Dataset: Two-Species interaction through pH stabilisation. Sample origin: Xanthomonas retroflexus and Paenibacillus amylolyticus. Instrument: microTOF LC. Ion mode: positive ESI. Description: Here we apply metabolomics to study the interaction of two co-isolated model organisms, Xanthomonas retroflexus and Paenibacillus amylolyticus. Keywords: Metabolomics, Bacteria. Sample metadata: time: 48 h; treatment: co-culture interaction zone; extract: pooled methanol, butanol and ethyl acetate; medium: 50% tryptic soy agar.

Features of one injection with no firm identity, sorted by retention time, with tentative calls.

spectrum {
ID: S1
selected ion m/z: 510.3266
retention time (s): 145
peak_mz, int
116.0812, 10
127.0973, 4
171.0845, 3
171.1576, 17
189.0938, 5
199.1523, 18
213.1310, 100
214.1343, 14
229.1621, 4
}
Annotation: [M+H]+ of C25H43N5O6; a weak lead is CC(C)C(N)C(=O)NC(C(=O)NC(C(=O)N1CCCC1C(=O)N1CCCC1C(=O)O)C(C)C)C(C)C or something close to it. Class: Polypeptides. A better scan would help confirm this. Estimated probability 0.66.
Candidates for C25H43N5O6 [M+H]+, with the chance of each: 0.66 CC(C)C(N)C(=O)NC(C(=O)NC(C(=O)N1CCCC1C(=O)N1CCCC1C(=O)O)C(C)C)C(C)C | 0.34 not listed

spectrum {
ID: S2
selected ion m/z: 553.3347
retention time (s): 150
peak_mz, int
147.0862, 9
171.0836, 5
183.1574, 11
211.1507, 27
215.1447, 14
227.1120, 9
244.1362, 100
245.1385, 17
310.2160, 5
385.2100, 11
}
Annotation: Fragments: 385.2100 C17H29N4O6+, 244.1362 C15H18NO2+, 215.1447 C15H19O+. Tentative composition C26H45N6O7+. Estimated probability 0.54.
Candidates for C26H44N6O7 [M+H]+, with the chance of each: 0.22 CC(C)CC(N)C(=O)N1CCCC1C(=O)NC(C(=O)N1CCCC1C(=O)NC(CCC(N)=O)C(=O)O)C(C)C | 0.78 not listed

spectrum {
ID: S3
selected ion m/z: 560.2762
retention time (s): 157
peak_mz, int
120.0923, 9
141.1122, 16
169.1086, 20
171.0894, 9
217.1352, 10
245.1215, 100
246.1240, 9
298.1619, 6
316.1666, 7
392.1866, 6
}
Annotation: [M+H]+ of C27H37N5O8; a weak lead is CC(N)C(=O)N1CCCC1C(=O)NC(Cc1ccccc1)C(=O)N1CCCC1C(=O)NC(CCC(=O)O)C(=O)O or something close to it. A better scan would help confirm this. Estimated probability 0.70.
Candidates for C27H37N5O8 [M+H]+, with the chance of each: 0.70 CC(N)C(=O)N1CCCC1C(=O)NC(Cc1ccccc1)C(=O)N1CCCC1C(=O)NC(CCC(=O)O)C(=O)O | 0.30 not listed

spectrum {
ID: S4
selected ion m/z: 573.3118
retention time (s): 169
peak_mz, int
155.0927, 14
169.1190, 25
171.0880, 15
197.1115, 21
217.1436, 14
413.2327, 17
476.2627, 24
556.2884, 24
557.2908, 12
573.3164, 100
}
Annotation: C27H41N8O6+; most likely C27H40N8O6 as [M+H]+. No structure assigned. A better scan would help confirm this. Estimated probability 0.70.

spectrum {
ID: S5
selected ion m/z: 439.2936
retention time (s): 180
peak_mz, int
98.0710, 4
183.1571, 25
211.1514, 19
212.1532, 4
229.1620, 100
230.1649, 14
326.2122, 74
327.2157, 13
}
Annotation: C22H39N4O5+; most likely C22H38N4O5 as [M+H]+. No structure assigned. A better scan would help confirm this. Estimated probability 0.74.

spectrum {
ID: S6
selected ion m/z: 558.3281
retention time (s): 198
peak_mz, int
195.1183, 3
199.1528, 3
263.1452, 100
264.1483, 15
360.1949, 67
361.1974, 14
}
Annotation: Assigned ions: 360.1949 C19H26N3O4+, 263.1452 C19H19O+. Likely CC(C)C(N)C(=O)NC(C(=O)N1CCCC1C(=O)N1CCCC1C(=O)NC(Cc1ccccc1)C(=O)O)C(C)C or a close isomer (C29H43N5O6, [M+H]+). Class: Polypeptides. Estimated probability 0.77.
Candidates for C29H43N5O6 [M+H]+, with the chance of each: 0.77 CC(C)C(N)C(=O)NC(C(=O)N1CCCC1C(=O)N1CCCC1C(=O)NC(Cc1ccccc1)C(=O)O)C(C)C | 0.23 not listed

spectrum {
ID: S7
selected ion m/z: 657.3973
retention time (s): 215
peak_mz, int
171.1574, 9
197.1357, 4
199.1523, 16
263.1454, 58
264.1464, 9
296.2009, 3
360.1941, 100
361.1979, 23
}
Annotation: Likely CC(C)C(N)C(=O)NC(C(=O)NC(C(=O)N1CCCC1C(=O)N1CCCC1C(=O)NC(Cc1ccccc1)C(=O)O)C(C)C)C(C)C or a close isomer (C34H52N6O7, [M+H]+). Estimated probability 0.76.
Candidates for C34H52N6O7 [M+H]+, with the chance of each: 0.76 CC(C)C(N)C(=O)NC(C(=O)NC(C(=O)N1CCCC1C(=O)N1CCCC1C(=O)NC(Cc1ccccc1)C(=O)O)C(C)C)C(C)C | 0.24 not listed

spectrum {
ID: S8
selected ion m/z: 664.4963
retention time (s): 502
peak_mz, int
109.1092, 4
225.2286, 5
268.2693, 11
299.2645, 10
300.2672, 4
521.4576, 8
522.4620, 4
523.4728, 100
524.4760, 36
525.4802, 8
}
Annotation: A weak lead: PE 30:0, C35H70NO8P, [M+H]+. A better scan would help confirm this. Estimated probability 0.66.

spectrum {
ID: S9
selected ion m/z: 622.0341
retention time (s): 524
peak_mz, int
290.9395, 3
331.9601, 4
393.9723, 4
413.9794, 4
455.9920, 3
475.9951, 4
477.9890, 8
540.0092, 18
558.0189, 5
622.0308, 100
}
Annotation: Likely inorganic or metal-containing ion. A better scan would help confirm this. Estimated probability 0.66.

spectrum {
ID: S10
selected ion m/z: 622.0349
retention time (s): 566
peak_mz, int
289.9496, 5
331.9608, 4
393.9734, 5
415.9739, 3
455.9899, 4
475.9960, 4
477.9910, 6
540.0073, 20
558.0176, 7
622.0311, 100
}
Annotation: Likely inorganic or metal-containing ion. A better scan would help confirm this. Estimated probability 0.64.

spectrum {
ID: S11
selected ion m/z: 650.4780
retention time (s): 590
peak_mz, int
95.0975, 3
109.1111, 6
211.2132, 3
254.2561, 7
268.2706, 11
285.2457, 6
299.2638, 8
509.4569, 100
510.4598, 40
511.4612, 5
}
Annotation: Ion formula C34H69NO8P+; adduct and structure open. Class: Glycerophospholipids. A better scan would help confirm this. Estimated probability 0.93.

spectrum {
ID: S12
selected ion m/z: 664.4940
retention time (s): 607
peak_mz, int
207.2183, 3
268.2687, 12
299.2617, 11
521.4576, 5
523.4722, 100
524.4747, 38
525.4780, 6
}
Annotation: Tentative composition C35H71NO8P+. A better scan would help confirm this. Estimated probability 0.69.

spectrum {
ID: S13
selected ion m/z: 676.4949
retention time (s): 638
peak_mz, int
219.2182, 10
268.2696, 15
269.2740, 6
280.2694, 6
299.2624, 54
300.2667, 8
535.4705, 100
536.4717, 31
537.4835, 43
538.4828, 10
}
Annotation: Tentative composition C36H71NO8P+. A better scan would help confirm this. Estimated probability 0.72.

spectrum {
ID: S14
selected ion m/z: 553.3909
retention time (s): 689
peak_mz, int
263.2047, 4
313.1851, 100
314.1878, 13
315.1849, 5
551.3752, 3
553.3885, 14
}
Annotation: Tentative composition C30H58NaO5S+. Estimated probability 0.71.
Candidates for C30H58O5S [M+Na]+, with the chance of each: 0.37 Didodecyl 3,3'-sulphinylbispropionate, CCCCCCCCCCCCOC(=O)CC[S+]([O-])CCC(=O)OCCCCCCCCCCCC | 0.63 not listed

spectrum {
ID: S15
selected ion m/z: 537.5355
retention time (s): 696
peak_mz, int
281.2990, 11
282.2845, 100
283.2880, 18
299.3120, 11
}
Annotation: Ion formula C34H69N2O2+; adduct and structure open. Some main peaks are unassigned, so the spectrum may be mixed.

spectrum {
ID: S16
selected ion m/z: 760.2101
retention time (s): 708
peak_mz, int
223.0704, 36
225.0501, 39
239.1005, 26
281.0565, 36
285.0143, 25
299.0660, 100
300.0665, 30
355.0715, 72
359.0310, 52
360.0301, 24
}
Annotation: Likely siloxane background ion. A better scan would help confirm this. Estimated probability 0.91.

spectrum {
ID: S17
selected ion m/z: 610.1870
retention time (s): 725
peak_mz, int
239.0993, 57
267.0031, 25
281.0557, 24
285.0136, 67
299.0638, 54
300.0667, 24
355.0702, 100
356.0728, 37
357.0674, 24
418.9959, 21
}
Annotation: Likely siloxane background ion. A better scan would help confirm this. Estimated probability 0.93.

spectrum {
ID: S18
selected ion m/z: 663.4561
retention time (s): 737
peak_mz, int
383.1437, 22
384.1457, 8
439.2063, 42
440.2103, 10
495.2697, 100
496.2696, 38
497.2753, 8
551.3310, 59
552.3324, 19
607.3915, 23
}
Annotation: Fragments: 607.3915 C38H56O4P+, 551.3310 C34H48O4P+, 495.2697 C30H40O4P+, 439.2063 C26H32O4P+, 383.1437 C22H24O4P+. [M+H]+ of C42H63O4P, probably Tris(2,4-di-tert-butylphenyl)phosphate, CC(C)(C)c1ccc(OP(=O)(Oc2ccc(C(C)(C)C)cc2C(C)(C)C)Oc2ccc(C(C)(C)C)cc2C(C)(C)C)c(C(C)(C)C)c1. Class: Organic phosphoric acids and derivatives. Estimated probability 0.84.
Candidates for C42H63O4P [M+H]+, with the chance of each: 0.84 Tris(2,4-di-tert-butylphenyl)phosphate, CC(C)(C)c1ccc(OP(=O)(Oc2ccc(C(C)(C)C)cc2C(C)(C)C)Oc2ccc(C(C)(C)C)cc2C(C)(C)C)c(C(C)(C)C)c1 | 0.16 not listed

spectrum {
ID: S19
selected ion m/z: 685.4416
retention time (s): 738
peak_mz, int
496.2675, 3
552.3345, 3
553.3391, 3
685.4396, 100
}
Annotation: [M+Na]+ of C42H63O4P; best candidate, uncertain: Tris(2,4-di-tert-butylphenyl)phosphate, CC(C)(C)c1ccc(OP(=O)(Oc2ccc(C(C)(C)C)cc2C(C)(C)C)Oc2ccc(C(C)(C)C)cc2C(C)(C)C)c(C(C)(C)C)c1. Another ion of the same compound would help confirm this. Estimated probability 0.70.

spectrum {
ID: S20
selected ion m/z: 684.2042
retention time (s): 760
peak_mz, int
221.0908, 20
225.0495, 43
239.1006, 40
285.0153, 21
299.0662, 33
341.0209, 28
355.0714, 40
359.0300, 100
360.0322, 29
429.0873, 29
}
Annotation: Likely siloxane background ion. Estimated probability 0.95.

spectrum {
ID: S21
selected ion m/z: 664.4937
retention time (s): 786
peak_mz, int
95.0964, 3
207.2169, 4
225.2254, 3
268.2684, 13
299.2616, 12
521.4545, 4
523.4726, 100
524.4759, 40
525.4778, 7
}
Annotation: Tentative composition C35H71NO8P+. A better scan would help confirm this. Estimated probability 0.75.
